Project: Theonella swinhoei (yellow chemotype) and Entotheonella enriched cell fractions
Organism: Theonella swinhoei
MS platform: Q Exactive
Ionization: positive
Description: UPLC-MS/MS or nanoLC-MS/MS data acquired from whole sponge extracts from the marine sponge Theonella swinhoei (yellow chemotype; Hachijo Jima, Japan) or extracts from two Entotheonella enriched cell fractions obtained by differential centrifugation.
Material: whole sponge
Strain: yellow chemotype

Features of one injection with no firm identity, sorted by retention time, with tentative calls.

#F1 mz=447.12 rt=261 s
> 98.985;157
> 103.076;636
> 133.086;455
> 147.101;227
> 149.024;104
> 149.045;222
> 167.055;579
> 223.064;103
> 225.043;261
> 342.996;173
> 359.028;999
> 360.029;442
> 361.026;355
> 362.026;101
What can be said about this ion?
Fragments with one fitting formula: 103.076 C5H11O2+.

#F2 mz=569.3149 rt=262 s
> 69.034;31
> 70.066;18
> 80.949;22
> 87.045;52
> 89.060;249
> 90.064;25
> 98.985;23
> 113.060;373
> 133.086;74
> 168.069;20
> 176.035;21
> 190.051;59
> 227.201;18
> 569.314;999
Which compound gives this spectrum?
Fragments with one fitting formula: 113.060 C6H9O2+, 89.060 C4H9O2+, 87.045 C4H7O2+, 69.034 C4H5O+.

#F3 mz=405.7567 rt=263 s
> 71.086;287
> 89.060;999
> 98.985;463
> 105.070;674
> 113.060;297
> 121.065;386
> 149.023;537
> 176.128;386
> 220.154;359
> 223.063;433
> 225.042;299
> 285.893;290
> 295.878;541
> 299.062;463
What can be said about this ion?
Fragments with one fitting formula: 121.065 C8H9O+, 113.060 C6H9O2+, 105.070 C8H9+, 89.060 C4H9O2+, 71.086 C5H11+.

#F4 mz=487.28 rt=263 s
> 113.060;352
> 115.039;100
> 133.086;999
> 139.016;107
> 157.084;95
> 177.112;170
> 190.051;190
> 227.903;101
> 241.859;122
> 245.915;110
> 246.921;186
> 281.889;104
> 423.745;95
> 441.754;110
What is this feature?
Fragments with one fitting formula: 115.039 C5H7O3+, 113.060 C6H9O2+.

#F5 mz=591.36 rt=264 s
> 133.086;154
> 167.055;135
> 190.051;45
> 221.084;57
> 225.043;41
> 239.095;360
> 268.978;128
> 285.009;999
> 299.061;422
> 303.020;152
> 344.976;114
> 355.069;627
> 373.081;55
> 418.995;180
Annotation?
Reads as siloxane background ion.

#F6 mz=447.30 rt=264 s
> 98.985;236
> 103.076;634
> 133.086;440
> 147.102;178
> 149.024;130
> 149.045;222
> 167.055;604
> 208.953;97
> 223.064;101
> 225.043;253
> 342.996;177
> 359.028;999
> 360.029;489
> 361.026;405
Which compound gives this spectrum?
Fragments with one fitting formula: 103.076 C5H11O2+.

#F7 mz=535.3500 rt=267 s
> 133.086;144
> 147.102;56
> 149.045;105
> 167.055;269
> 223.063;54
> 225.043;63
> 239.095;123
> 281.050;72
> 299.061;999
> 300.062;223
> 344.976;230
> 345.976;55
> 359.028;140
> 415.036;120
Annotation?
Reads as siloxane background ion.

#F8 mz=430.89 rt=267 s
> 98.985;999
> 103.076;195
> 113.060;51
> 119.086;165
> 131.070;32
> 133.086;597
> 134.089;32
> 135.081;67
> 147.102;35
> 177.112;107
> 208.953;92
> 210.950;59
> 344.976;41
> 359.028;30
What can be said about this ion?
Fragments with one fitting formula: 119.086 C9H11+, 113.060 C6H9O2+, 103.076 C5H11O2+.

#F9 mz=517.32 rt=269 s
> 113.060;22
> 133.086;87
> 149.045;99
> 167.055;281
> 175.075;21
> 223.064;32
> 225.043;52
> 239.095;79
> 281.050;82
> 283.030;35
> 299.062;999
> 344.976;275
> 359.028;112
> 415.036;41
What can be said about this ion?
Reads as siloxane background ion.

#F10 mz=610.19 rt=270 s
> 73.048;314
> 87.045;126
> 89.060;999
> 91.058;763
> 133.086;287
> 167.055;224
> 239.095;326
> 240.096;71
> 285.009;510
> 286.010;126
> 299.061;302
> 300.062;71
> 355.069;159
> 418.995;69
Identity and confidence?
Reads as siloxane background ion.

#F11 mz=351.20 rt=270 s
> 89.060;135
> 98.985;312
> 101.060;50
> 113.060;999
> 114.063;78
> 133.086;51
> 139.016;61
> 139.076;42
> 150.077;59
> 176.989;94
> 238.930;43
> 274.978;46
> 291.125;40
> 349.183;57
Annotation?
Fragments with one fitting formula: 150.077 C5H12NO4+, 113.060 C6H9O2+, 101.060 C5H9O2+, 89.060 C4H9O2+.

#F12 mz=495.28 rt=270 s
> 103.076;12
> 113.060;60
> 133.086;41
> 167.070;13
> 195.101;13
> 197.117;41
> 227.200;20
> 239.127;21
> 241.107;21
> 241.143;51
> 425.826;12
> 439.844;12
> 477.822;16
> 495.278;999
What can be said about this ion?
Fragments with one fitting formula: 113.060 C6H9O2+, 103.076 C5H11O2+.

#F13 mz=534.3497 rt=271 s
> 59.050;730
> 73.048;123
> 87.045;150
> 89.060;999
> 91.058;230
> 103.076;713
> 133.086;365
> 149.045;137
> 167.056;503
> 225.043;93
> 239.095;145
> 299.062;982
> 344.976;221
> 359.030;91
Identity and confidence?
Fragments with one fitting formula: 103.076 C5H11O2+, 89.060 C4H9O2+, 87.045 C4H7O2+.

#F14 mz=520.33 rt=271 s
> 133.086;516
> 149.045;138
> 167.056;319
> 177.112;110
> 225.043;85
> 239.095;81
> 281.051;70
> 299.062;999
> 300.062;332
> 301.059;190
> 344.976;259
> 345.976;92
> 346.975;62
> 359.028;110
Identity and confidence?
Reads as siloxane background ion.

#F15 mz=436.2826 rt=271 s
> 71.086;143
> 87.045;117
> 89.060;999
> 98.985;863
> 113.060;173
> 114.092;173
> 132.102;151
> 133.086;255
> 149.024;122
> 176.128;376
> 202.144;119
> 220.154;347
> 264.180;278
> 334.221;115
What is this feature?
Fragments with one fitting formula: 132.102 C6H14NO2+, 114.092 C6H12NO+, 113.060 C6H9O2+, 89.060 C4H9O2+, 87.045 C4H7O2+, 71.086 C5H11+.

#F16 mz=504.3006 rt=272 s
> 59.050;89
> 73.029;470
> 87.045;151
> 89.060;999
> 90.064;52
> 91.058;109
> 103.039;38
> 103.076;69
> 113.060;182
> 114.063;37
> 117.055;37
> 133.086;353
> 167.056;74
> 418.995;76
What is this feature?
Fragments with one fitting formula: 113.060 C6H9O2+, 103.076 C5H11O2+, 89.060 C4H9O2+, 87.045 C4H7O2+, 73.029 C3H5O2+, 59.050 C3H7O+.

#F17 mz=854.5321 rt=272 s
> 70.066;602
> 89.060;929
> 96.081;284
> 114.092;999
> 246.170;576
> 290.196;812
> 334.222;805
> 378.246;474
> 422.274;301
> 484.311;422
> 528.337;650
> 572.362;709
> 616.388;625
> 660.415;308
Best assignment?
Fragments with one fitting formula: 114.092 C6H12NO+, 96.081 C6H10N+, 89.060 C4H9O2+, 70.066 C4H8N+.

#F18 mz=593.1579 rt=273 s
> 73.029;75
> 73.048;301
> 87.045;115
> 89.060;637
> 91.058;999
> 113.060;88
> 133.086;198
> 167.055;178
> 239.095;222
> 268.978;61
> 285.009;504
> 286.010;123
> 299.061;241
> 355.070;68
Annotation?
Fragments with one fitting formula: 113.060 C6H9O2+, 89.060 C4H9O2+, 87.045 C4H7O2+, 73.029 C3H5O2+.

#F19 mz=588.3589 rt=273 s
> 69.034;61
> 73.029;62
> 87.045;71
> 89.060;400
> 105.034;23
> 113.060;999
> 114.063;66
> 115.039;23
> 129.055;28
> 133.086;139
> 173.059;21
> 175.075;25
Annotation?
Fragments with one fitting formula: 113.060 C6H9O2+, 89.060 C4H9O2+, 87.045 C4H7O2+, 73.029 C3H5O2+, 69.034 C4H5O+.

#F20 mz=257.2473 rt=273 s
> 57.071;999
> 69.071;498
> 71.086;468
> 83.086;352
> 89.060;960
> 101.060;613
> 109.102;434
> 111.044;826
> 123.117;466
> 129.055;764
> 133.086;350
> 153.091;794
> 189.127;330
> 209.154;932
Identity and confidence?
Fragments with one fitting formula: 101.060 C5H9O2+, 89.060 C4H9O2+, 83.086 C6H11+, 71.086 C5H11+, 69.071 C5H9+.

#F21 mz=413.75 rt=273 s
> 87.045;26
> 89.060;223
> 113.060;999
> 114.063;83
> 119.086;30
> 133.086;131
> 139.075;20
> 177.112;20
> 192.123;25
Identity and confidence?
Fragments with one fitting formula: 113.060 C6H9O2+, 89.060 C4H9O2+.

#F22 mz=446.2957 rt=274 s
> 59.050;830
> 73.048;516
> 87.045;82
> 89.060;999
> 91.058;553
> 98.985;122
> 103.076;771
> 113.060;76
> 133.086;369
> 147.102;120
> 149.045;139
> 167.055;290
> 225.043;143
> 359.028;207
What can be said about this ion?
Fragments with one fitting formula: 113.060 C6H9O2+, 103.076 C5H11O2+, 89.060 C4H9O2+, 87.045 C4H7O2+, 59.050 C3H7O+.

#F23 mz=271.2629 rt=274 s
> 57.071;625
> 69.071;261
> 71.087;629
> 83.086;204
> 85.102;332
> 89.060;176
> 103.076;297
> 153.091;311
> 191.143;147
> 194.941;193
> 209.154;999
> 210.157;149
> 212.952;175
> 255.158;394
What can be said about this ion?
Fragments with one fitting formula: 103.076 C5H11O2+, 89.060 C4H9O2+, 85.102 C6H13+, 83.086 C6H11+.

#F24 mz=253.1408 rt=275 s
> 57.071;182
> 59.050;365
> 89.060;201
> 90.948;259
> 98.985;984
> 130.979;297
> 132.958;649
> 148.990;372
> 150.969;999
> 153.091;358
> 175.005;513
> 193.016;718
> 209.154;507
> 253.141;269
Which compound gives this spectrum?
Fragments with one fitting formula: 89.060 C4H9O2+, 59.050 C3H7O+.

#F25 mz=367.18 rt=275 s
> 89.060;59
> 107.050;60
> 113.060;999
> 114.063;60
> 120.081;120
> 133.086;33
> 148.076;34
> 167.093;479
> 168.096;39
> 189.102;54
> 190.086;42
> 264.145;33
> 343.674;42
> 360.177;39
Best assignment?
Fragments with one fitting formula: 120.081 C8H10N+, 113.060 C6H9O2+, 107.050 C7H7O+, 89.060 C4H9O2+.

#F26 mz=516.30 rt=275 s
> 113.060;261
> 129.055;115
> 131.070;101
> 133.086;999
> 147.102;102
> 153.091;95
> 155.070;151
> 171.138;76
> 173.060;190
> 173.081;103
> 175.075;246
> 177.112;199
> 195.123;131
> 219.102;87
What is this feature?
Fragments with one fitting formula: 131.070 C6H11O3+, 129.055 C6H9O3+, 113.060 C6H9O2+.

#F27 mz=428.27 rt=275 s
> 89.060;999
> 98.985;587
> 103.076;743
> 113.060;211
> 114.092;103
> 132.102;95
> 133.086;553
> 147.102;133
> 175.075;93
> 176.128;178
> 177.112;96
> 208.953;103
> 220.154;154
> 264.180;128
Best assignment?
Fragments with one fitting formula: 114.092 C6H12NO+, 113.060 C6H9O2+, 103.076 C5H11O2+, 89.060 C4H9O2+.

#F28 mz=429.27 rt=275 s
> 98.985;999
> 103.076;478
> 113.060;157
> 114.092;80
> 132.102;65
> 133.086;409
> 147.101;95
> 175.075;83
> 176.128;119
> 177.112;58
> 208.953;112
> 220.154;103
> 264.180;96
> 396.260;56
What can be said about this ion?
Fragments with one fitting formula: 114.092 C6H12NO+, 113.060 C6H9O2+, 103.076 C5H11O2+.

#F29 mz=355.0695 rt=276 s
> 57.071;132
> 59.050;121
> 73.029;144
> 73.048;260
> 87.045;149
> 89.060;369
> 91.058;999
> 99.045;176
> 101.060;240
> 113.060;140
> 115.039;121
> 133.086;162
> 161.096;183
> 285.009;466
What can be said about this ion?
Fragments with one fitting formula: 115.039 C5H7O3+, 113.060 C6H9O2+, 101.060 C5H9O2+, 99.045 C5H7O2+, 89.060 C4H9O2+, 87.045 C4H7O2+, 73.029 C3H5O2+.
